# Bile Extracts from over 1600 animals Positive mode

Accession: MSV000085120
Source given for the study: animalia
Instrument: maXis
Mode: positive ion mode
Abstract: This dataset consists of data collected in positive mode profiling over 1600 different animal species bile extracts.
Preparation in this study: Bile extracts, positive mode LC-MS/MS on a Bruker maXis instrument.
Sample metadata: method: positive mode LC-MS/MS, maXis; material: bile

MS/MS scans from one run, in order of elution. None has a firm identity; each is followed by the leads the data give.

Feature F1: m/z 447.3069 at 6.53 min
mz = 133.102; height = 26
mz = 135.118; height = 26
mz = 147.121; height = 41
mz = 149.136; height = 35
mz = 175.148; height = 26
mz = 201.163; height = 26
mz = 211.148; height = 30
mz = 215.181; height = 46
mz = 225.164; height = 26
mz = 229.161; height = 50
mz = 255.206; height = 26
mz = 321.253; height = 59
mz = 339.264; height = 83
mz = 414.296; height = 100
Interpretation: Best ion formula, uncertain: C27H43O5+. This ion alone may not settle the call. Some main peaks are unassigned, so the spectrum may be mixed.

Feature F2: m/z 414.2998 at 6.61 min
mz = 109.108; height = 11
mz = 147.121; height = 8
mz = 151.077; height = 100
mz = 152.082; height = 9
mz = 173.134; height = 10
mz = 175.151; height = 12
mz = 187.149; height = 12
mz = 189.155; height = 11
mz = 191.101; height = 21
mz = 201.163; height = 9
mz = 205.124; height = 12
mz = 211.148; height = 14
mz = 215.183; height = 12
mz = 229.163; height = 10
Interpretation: The ion is C26H40NO3+. This scan alone may not settle the call.
Annotated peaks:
  211.148: C16H19+
  205.124: C13H17O2+
  201.163: C15H21+
  187.149: C14H19+
  173.134: C13H17+
  151.077: C9H11O2+

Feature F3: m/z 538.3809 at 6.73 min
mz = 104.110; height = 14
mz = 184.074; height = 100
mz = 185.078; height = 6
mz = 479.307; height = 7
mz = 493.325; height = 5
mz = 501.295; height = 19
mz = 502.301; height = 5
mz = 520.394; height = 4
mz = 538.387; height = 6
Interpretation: Probably LPC 19:0, C27H56NO7P, as [M+H]+. This scan alone may not settle the call.
Annotated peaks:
  538.387: precursor
  184.074: C5H15NO4P+
